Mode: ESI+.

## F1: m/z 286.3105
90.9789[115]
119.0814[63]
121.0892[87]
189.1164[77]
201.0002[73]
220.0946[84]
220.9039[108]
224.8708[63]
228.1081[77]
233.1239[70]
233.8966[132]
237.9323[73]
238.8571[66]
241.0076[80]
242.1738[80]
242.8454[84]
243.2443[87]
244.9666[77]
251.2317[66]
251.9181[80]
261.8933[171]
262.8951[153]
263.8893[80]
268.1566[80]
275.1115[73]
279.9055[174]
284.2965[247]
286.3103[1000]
Ion formula probably C18H40NO+. Retention time: 10.7 min.

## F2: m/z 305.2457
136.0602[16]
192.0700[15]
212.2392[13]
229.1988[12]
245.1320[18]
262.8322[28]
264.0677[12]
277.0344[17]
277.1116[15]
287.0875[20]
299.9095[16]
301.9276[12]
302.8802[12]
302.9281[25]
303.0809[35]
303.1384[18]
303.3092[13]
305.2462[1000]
Composition C18H34NaO2+; not identified further. Another ion of the same compound would help confirm this. Retention time: 11.1 min.

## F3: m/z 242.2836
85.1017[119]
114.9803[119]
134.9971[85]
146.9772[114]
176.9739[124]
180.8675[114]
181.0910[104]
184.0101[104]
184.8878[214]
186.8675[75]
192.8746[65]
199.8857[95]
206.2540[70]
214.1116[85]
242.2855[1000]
Ion formula probably C16H36N+. Retention time: 11.2 min.

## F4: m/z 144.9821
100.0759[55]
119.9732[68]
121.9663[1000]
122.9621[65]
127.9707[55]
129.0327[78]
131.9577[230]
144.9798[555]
Reads as inorganic or metal-containing ion. Estimated probability 0.80. Retention time: 10.7 min.

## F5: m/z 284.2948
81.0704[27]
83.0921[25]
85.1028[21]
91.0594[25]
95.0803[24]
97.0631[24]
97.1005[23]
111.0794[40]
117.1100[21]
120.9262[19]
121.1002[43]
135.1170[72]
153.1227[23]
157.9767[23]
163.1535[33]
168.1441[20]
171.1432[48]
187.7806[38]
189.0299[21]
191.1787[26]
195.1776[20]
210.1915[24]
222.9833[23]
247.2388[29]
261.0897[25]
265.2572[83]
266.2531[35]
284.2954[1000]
Ion formula probably C18H38NO+. Retention time: 11.0 min.

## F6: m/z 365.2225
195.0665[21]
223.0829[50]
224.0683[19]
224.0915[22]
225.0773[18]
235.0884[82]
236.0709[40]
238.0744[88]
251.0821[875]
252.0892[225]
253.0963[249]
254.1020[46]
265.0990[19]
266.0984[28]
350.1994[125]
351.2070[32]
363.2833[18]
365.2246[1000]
[M+H]+ of C23H28N2O2; a weak lead is 1-(methylamino)-4-(octylamino)anthracene-9,10-dione, CCCCCCCCNc1ccc(NC)c2c1C(=O)c1ccccc1C2=O or something close to it. Estimated probability 0.52. Retention time: 11.1 min.
Annotated peaks: 236.0709: C15H10NO2+; 251.0821: C15H11N2O2+; 253.0963: C15H13N2O2+; 365.2246: C23H29N2O2+ precursor
Possible structures for C23H28N2O2 [M+H]+ (probability): 1-(methylamino)-4-(octylamino)anthracene-9,10-dione, CCCCCCCCNc1ccc(NC)c2c1C(=O)c1ccccc1C2=O, p=0.25; 1-(2-ethylhexylamino)-4-(methylamino)anthracene-9,10-dione, CCCCC(CC)CNc1ccc(NC)c2c1C(=O)c1ccccc1C2=O, p=0.20; none of these, p=0.55

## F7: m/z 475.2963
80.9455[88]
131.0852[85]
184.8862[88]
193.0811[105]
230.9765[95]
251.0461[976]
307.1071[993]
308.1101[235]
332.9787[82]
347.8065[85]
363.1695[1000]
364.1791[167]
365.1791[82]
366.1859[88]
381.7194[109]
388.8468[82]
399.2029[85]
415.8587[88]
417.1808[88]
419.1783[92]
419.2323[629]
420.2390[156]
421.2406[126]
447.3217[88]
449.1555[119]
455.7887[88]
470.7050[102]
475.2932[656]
Ion formula probably C28H44O4P+. Estimated probability 0.61. Retention time: 10.9 min.
Annotated peaks: 131.0852: C10H11+; 251.0461: C12H12O4P+; 307.1071: C16H20O4P+; 363.1695: C20H28O4P+; 419.2323: C24H36O4P+ (C4H8 lost); 475.2932: C28H44O4P+ precursor
Possible structures for C28H43O4P [M+H]+ (probability): CC(C)(C)CC(C)(C)c1ccc(OP(=O)(O)Oc2ccc(C(C)(C)CC(C)(C)C)cc2)cc1, p=0.14; bis(2,4-ditert-butylphenyl) hydrogen phosphate, CC(C)(C)c1ccc(OP(=O)(O)Oc2ccc(C(C)(C)C)cc2C(C)(C)C)c(C(C)(C)C)c1, p=0.06; none of these, p=0.80

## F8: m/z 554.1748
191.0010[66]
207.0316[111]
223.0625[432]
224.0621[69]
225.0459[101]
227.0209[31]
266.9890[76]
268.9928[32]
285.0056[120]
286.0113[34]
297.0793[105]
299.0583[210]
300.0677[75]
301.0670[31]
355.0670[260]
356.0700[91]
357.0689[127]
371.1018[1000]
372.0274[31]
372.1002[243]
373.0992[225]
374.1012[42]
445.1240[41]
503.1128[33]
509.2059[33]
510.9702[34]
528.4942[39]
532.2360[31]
Reads as siloxane background ion. Estimated probability 0.95. Retention time: 11.0 min.

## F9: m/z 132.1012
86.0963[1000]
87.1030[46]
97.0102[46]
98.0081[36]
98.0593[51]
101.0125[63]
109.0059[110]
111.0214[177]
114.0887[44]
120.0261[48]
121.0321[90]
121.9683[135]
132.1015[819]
[M+H]+ of C6H13NO2; a weak lead is Leucine, CC(C)CC(N)C(=O)O or something close to it. A better scan would help confirm this. Estimated probability 0.58. Retention time: 10.9 min.
Annotated peaks: 86.0963: C5H12N+ (CH2O2 lost); 98.0593: C5H8NO+ (CH6O lost); 132.1015: C6H14NO2+ precursor
Possible structures for C6H13NO2 [M+H]+ (probability): Leucine, CC(C)CC(N)C(=O)O, p=0.58; Isoleucine, CCC(C)C(N)C(=O)O, p=0.08; none of these, p=0.34

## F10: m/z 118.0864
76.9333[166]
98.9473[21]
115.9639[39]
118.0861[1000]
Composition C5H12NO2+; not identified further. Retention time: 10.6 min.

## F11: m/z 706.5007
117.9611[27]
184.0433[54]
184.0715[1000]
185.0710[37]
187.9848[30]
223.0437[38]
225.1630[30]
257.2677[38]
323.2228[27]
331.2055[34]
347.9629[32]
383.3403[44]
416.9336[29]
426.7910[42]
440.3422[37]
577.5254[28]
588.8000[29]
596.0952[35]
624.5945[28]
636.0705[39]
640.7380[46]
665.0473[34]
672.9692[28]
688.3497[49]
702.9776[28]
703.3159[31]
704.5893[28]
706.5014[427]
Tentatively the lipid PS O-31:1 (C37H72NO9P, [M+H]+). Estimated probability 0.58. Retention time: 11.1 min.
Annotated peaks: 184.0715: C5H15NO4P+; 706.5014: C37H73NO9P+ precursor

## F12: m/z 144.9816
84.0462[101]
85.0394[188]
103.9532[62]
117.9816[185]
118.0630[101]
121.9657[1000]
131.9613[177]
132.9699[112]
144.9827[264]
Reads as inorganic or metal-containing ion. Estimated probability 0.80. Retention time: 11.2 min.

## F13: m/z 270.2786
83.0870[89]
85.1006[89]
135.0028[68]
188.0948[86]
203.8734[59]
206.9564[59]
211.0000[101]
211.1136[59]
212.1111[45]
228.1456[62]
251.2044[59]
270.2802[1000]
Ion formula probably C17H36NO+. Retention time: 10.8 min.

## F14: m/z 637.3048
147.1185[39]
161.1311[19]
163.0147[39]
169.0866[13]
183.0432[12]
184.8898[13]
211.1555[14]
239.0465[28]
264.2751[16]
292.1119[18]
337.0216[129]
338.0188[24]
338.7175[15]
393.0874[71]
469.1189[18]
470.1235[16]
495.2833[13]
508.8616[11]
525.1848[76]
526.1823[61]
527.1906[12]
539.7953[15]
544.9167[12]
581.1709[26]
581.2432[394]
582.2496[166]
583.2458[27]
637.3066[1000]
Ion formula probably C33H51O8P2+. Estimated probability 0.58. Retention time: 10.8 min.
Annotated peaks: 161.1311: C12H17+; 163.0147: C5H8O4P+; 239.0465: C11H12O4P+; 393.0874: C15H23O8P2+; 469.1189: C21H27O8P2+; 581.2432: C29H43O8P2+ (C4H8 lost); 637.3066: C33H51O8P2+ precursor
Possible structures for C33H50O8P2 [M+H]+ (probability): CC(C)(C)c1ccc(OP2(=O)OCC3(CO2)COP(=O)(Oc2ccc(C(C)(C)C)cc2C(C)(C)C)OC3)c(C(C)(C)C)c1, p=0.28; none of these, p=0.72

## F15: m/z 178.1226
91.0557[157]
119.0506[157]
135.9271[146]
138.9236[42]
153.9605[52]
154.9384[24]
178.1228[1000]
Composition C11H16NO+; not identified further. A better scan would help confirm this. Retention time: 11.1 min.

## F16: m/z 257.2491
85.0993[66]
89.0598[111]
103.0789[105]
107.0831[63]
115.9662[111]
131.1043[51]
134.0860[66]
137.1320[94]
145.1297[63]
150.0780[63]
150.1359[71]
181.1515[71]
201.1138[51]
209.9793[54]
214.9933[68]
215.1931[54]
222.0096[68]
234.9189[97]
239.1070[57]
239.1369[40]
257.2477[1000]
Composition C16H33O2+; not identified further. A better scan would help confirm this. Retention time: 10.9 min.

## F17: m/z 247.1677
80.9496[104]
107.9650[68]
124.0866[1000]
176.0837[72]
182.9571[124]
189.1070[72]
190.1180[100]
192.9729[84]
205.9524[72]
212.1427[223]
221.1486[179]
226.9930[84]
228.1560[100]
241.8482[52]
Ion formula probably C12H19N6+. A better scan would help confirm this. Estimated probability 0.85. Retention time: 11.2 min.
Annotated peaks: 124.0866: C6H10N3+

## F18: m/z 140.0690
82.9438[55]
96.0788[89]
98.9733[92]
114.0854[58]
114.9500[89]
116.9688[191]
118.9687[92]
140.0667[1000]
Ion formula probably C5H11NNaO2+. Another ion of the same compound would help confirm this. Retention time: 11.0 min.

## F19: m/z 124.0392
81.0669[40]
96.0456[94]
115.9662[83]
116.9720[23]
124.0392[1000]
Ion formula probably C6H6NO2+. A better scan would help confirm this. Retention time: 10.8 min.

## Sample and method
Mass spectrometer: maXis
Study design: Untargeted metabolomics of mouse tissues (feces, cecum, small and fetal intestine, placenta, brain) in a murine model of autism. Dams were given Streptococcus or saline, and PIC or saline control treatments, and offspring and maternal samples were profiled.
Run type: pooled QC
Dataset: CalTech murine model autism study
